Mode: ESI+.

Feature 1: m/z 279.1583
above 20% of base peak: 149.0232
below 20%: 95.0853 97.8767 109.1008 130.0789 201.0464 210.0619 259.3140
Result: C16H23O4+; most likely C16H22O4 as [M+H]+. No structure assigned. Class: Benzene and substituted derivatives. (p = 0.97). RT = 7.5 min.
Fragment ions: 149.0232: C8H5O3+ (C8H18O lost)
Chance of each structure for C16H22O4 [M+H]+: Dibutyl phthalate, CCCCOC(=O)c1ccccc1C(=O)OCCCC (30%) | Diisobutyl phthalate, CC(C)COC(=O)c1ccccc1C(=O)OCC(C)C (11%) | MEHP, CCCCC(CC)COC(=O)c1ccccc1C(=O)O (7%) | Octyl hydrogen phthalate, CCCCCCCCOC(=O)c1ccccc1C(=O)O (5%) | not listed (47%)

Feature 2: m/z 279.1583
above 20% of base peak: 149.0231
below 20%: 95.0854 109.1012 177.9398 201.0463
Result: C16H23O4+; most likely C16H22O4 as [M+H]+. No structure assigned. Class: Benzene and substituted derivatives. (p = 0.97). RT = 7.3 min.
Fragment ions: 149.0231: C8H5O3+ (C8H18O lost)
Chance of each structure for C16H22O4 [M+H]+: Dibutyl phthalate, CCCCOC(=O)c1ccccc1C(=O)OCCCC (30%) | Diisobutyl phthalate, CC(C)COC(=O)c1ccccc1C(=O)OCC(C)C (11%) | MEHP, CCCCC(CC)COC(=O)c1ccccc1C(=O)O (7%) | Octyl hydrogen phthalate, CCCCCCCCOC(=O)c1ccccc1C(=O)O (5%) | not listed (47%)

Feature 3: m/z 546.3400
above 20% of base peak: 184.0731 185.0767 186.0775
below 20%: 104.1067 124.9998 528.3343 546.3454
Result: Unassigned. RT = 6.5 min

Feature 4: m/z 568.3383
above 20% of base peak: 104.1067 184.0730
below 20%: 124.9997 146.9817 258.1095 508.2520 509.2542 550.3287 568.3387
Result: Likely the lipid LPC 22:6 (C30H50NO7P, [M+H]+). (p = 0.84). RT = 6.5 min.
Fragment ions: 104.1067: C5H14NO+ | 184.0730: C5H15NO4P+ | 550.3287: C30H49NO6P+ (H2O lost) | 568.3387: C30H51NO7P+ (precursor)

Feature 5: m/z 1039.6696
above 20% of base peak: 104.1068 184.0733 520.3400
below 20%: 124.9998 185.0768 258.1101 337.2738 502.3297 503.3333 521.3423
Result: Best ion formula, uncertain: C52H101N2O14P2+. Class: Glycerophospholipids. (p = 0.84). RT = 6.9 min.
Fragment ions: 104.1068: C5H14NO+ | 184.0733: C5H15NO4P+

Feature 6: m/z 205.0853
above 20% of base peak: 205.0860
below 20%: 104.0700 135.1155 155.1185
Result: Best ion formula, uncertain: C12H13O3+. RT = 6.1 min

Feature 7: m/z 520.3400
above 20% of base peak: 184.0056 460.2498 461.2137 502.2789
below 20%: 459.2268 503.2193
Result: Best ion formula, uncertain: C26H51NO7P+. This scan alone may not settle the call. Much of the strong signal is not assigned to this ion. RT = 7.2 min

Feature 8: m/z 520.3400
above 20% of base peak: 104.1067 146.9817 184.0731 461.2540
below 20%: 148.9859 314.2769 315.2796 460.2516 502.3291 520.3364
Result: A weak lead: LPC 18:2, C26H50NO7P, [M+H]+. (p = 0.59). RT = 7.2 min.
Fragment ions: 104.1067: C5H14NO+ | 184.0731: C5H15NO4P+ | 502.3291: C26H49NO6P+ (H2O lost) | 520.3364: C26H51NO7P+ (precursor)

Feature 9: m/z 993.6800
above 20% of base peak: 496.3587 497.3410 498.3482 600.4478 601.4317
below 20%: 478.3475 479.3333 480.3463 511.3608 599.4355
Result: Best ion formula, uncertain: C48H101N2O14P2+. The selected precursor is its M+2 isotope peak. (p = 0.52). RT = 7.5 min

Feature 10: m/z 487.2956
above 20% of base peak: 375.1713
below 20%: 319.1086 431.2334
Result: [M+H]+ of C29H43O4P; best candidate, uncertain: CC(C)(C)c1cc2c(c(C(C)(C)C)c1)OP(=O)(O)Oc1c(cc(C(C)(C)C)cc1C(C)(C)C)C2. Class: Organic phosphoric acids and derivatives. (p = 0.53). RT = 6.1 min.
Fragment ions: 319.1086: C17H20O4P+ (C12H24 lost) | 375.1713: C21H28O4P+ (C8H16 lost) | 431.2334: C25H36O4P+ (C4H8 lost)
Chance of each structure for C29H43O4P [M+H]+: CC(C)(C)c1cc2c(c(C(C)(C)C)c1)OP(=O)(O)Oc1c(cc(C(C)(C)C)cc1C(C)(C)C)C2 (53%) | CC(C)(C)c1ccc2c(C(C)(C)C)c1Cc1c(C(C)(C)C)ccc(c1C(C)(C)C)OP(=O)(O)O2 (4%) | COP1(=O)Oc2c(cc(C(C)(C)C)cc2C(C)(C)C)-c2cc(C(C)(C)C)cc(C(C)(C)C)c2O1 (4%) | CC(C)(C)c1cc2c(c(C(C)(C)C)c1)Cc1c(cc(C(C)(C)C)cc1C(C)(C)C)OP(=O)(O)O2 (4%) | not listed (35%)

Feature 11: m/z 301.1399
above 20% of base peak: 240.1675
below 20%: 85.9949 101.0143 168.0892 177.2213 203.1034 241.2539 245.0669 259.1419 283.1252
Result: Ion formula C16H22NaO4+; adduct and structure open. Another ion of the same compound would help confirm this. RT = 6.9 min

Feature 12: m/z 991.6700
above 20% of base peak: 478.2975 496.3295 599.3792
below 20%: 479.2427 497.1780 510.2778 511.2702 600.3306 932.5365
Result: Ion formula C48H101N2O14P2+; adduct and structure open. This scan alone may not settle the call. (p = 0.96). RT = 7.5 min.
Fragment ions: 496.3295: C24H52NO5P2+

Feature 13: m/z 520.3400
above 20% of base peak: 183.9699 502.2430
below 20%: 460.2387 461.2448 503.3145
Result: Ion formula C26H51NO7P+; adduct and structure open. This scan alone may not settle the call. Much of the strong signal is not assigned to this ion. RT = 7.4 min

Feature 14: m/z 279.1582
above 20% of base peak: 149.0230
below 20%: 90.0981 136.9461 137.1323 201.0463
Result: C16H23O4+; most likely C16H22O4 as [M+H]+. No structure assigned. Class: Benzene and substituted derivatives. (p = 0.88). RT = 6.1 min.
Fragment ions: 149.0230: C8H5O3+ (C8H18O lost)
Chance of each structure for C16H22O4 [M+H]+: Dibutyl phthalate, CCCCOC(=O)c1ccccc1C(=O)OCCCC (30%) | Octyl hydrogen phthalate, CCCCCCCCOC(=O)c1ccccc1C(=O)O (6%) | Diisobutyl phthalate, CC(C)COC(=O)c1ccccc1C(=O)OCC(C)C (5%) | not listed (59%)

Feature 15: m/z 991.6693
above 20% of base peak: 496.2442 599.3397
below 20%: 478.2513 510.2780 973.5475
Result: Ion formula C48H101N2O14P2+; adduct and structure open. This scan alone may not settle the call. (p = 0.97). RT = 7.6 min

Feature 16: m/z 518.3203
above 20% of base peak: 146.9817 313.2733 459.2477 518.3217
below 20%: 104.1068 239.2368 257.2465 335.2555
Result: A weak lead: LPC 16:0, C24H50NO7P, [M+Na]+. (p = 0.64). RT = 7.4 min.
Fragment ions: 104.1068: C5H14NO+ | 146.9817: C2H5NaO4P+ | 313.2733: C19H37O3+ | 459.2477: C21H41NaO7P+ (C3H9N lost) | 518.3217: C24H50NNaO7P+ (precursor)

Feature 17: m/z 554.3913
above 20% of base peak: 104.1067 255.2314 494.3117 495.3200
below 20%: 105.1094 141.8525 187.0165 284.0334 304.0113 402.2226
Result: Best ion formula, uncertain: C26H57N3O7P+. This scan alone may not settle the call. (p = 0.71). RT = 7.7 min.
Fragment ions: 104.1067: C5H14NO+ | 255.2314: C16H31O2+ | 495.3200: C23H48N2O7P+ (C3H9N lost)

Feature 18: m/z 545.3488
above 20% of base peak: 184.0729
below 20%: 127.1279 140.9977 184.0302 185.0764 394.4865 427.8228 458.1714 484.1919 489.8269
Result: Best ion formula, uncertain: C31H50N2O4P+. Another ion of the same compound would help confirm this. (p = 0.55). RT = 6.2 min.
Fragment ions: 184.0729: C5H15NO4P+

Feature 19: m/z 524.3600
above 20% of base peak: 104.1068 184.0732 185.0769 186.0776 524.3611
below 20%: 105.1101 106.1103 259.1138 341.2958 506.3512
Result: Ion formula C26H53NO7P+; adduct and structure open. Class: Glycerophospholipids. The selected precursor is its M+2 isotope peak. (p = 0.97). RT = 7.8 min

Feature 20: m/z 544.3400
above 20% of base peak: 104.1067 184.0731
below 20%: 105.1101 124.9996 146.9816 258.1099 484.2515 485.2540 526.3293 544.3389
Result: Likely the lipid LPC 20:4 (C28H50NO7P, [M+H]+). (p = 0.75). RT = 6.9 min.
Fragment ions: 104.1067: C5H14NO+ | 184.0731: C5H15NO4P+ | 526.3293: C28H49NO6P+ (H2O lost) | 544.3389: C28H51NO7P+ (precursor)

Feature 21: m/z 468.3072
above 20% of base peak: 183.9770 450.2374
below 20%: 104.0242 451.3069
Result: Best ion formula, uncertain: C22H47NO7P+. This scan alone may not settle the call. Much of the strong signal is not assigned to this ion. RT = 6.2 min

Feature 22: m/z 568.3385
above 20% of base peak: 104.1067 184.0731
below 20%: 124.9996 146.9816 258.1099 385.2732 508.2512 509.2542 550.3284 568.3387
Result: A weak lead: LPC 22:6, C30H50NO7P, [M+H]+. (p = 0.56). RT = 6.7 min.
Fragment ions: 104.1067: C5H14NO+ | 184.0731: C5H15NO4P+ | 550.3284: C30H49NO6P+ (H2O lost) | 568.3387: C30H51NO7P+ (precursor)

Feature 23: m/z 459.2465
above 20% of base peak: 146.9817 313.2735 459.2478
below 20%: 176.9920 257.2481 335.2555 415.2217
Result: Tentatively C=COP(=O)(O)OCC(O)COC(=O)CCCCCCCCCCCCCCC or a related isomer (C21H41O7P, [M+Na]+). Class: Glycerophospholipids. (p = 0.51). RT = 7.6 min.
Fragment ions: 146.9817: C2H5NaO4P+ | 313.2735: C19H37O3+ (C2H4NaO4P lost) | 415.2217: C19H37NaO6P+ (C2H4O lost) | 459.2478: C21H41NaO7P+ (precursor)
Chance of each structure for C21H41O7P [M+Na]+: C=COP(=O)(O)OCC(O)COC(=O)CCCCCCCCCCCCCCC (25%) | CCCCCCCCCCCCCCCC(=O)OCC(O)COP1(=O)OCCO1 (in silico) (10%) | not listed (65%)

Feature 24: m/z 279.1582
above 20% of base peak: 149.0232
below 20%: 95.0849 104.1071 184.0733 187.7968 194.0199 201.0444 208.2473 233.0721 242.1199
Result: Tentatively Dibutyl phthalate, CCCCOC(=O)c1ccccc1C(=O)OCCCC or a related isomer (C16H22O4, [M+H]+). (p = 0.51). RT = 6.8 min.
Fragment ions: 149.0232: C8H5O3+ (C8H18O lost)
Chance of each structure for C16H22O4 [M+H]+: Dibutyl phthalate, CCCCOC(=O)c1ccccc1C(=O)OCCCC (51%) | Diisobutyl phthalate, CC(C)COC(=O)c1ccccc1C(=O)OCC(C)C (7%) | MEHP, CCCCC(CC)COC(=O)c1ccccc1C(=O)O (5%) | not listed (37%)

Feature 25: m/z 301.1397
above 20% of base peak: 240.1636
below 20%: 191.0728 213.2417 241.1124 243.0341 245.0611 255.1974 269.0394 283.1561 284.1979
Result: Best ion formula, uncertain: C16H22NaO4+. Another ion of the same compound would help confirm this. Much of the strong signal is not assigned to this ion. RT = 7.3 min

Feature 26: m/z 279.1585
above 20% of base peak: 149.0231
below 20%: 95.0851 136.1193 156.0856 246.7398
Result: C16H23O4+; most likely C16H22O4 as [M+H]+. No structure assigned. Class: Benzene and substituted derivatives. (p = 0.85). RT = 7.1 min.
Fragment ions: 149.0231: C8H5O3+ (C8H18O lost)
Chance of each structure for C16H22O4 [M+H]+: Dibutyl phthalate, CCCCOC(=O)c1ccccc1C(=O)OCCCC (30%) | Octyl hydrogen phthalate, CCCCCCCCOC(=O)c1ccccc1C(=O)O (7%) | Diisobutyl phthalate, CC(C)COC(=O)c1ccccc1C(=O)OCC(C)C (7%) | not listed (56%)

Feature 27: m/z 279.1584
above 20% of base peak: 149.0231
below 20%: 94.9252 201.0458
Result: C16H23O4+; most likely C16H22O4 as [M+H]+. No structure assigned. Class: Benzene and substituted derivatives. (p = 0.77). RT = 6.3 min.
Fragment ions: 149.0231: C8H5O3+ (C8H18O lost)
Chance of each structure for C16H22O4 [M+H]+: Dibutyl phthalate, CCCCOC(=O)c1ccccc1C(=O)OCCCC (27%) | Diisobutyl phthalate, CC(C)COC(=O)c1ccccc1C(=O)OCC(C)C (7%) | Octyl hydrogen phthalate, CCCCCCCCOC(=O)c1ccccc1C(=O)O (6%) | not listed (60%)

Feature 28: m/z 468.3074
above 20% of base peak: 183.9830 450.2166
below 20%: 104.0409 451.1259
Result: Best ion formula, uncertain: C22H47NO7P+. This scan alone may not settle the call. Much of the strong signal is not assigned to this ion. RT = 6.3 min

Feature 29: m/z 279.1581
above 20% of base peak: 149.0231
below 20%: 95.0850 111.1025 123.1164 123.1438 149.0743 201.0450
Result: C16H23O4+; most likely C16H22O4 as [M+H]+. No structure assigned. Class: Benzene and substituted derivatives. (p = 0.97). RT = 7.0 min.
Fragment ions: 149.0231: C8H5O3+ (C8H18O lost)
Chance of each structure for C16H22O4 [M+H]+: Dibutyl phthalate, CCCCOC(=O)c1ccccc1C(=O)OCCCC (30%) | Diisobutyl phthalate, CC(C)COC(=O)c1ccccc1C(=O)OCC(C)C (11%) | MEHP, CCCCC(CC)COC(=O)c1ccccc1C(=O)O (7%) | Octyl hydrogen phthalate, CCCCCCCCOC(=O)c1ccccc1C(=O)O (5%) | not listed (47%)

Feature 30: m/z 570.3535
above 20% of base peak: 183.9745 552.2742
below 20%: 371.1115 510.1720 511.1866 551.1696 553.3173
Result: Ion formula C30H53NO7P+; adduct and structure open. This scan alone may not settle the call. Much of the strong signal is not assigned to this ion. RT = 6.9 min

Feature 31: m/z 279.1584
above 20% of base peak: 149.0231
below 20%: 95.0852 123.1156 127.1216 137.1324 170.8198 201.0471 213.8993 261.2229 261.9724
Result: C16H23O4+; most likely C16H22O4 as [M+H]+. No structure assigned. Class: Benzene and substituted derivatives. (p = 0.96). RT = 7.8 min.
Fragment ions: 149.0231: C8H5O3+ (C8H18O lost)
Chance of each structure for C16H22O4 [M+H]+: Dibutyl phthalate, CCCCOC(=O)c1ccccc1C(=O)OCCCC (30%) | Diisobutyl phthalate, CC(C)COC(=O)c1ccccc1C(=O)OCC(C)C (11%) | MEHP, CCCCC(CC)COC(=O)c1ccccc1C(=O)O (7%) | Octyl hydrogen phthalate, CCCCCCCCOC(=O)c1ccccc1C(=O)O (5%) | not listed (47%)

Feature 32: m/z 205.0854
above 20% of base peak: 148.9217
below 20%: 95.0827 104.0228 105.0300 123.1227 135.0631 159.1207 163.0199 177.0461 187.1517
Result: Best ion formula, uncertain: C12H13O3+. This scan alone may not settle the call. Much of the strong signal is not assigned to this ion. RT = 6.3 min

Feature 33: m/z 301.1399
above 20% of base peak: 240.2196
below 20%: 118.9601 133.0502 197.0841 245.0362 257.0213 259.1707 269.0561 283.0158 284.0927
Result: Ion formula C16H22NaO4+; adduct and structure open. Another ion of the same compound would help confirm this. RT = 7.1 min

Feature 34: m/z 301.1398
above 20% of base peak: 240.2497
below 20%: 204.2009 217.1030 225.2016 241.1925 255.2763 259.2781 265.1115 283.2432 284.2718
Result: Ion formula C16H22NaO4+; adduct and structure open. Another ion of the same compound would help confirm this. RT = 6.4 min

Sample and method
Source: Homo sapiens
Instrument: LTQ Velos ETD
Preparation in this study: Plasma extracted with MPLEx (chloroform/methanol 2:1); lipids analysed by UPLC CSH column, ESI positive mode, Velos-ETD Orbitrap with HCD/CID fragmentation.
Method: LC-MS/MS lipidomics, positive mode
Material: blood plasma
Clinical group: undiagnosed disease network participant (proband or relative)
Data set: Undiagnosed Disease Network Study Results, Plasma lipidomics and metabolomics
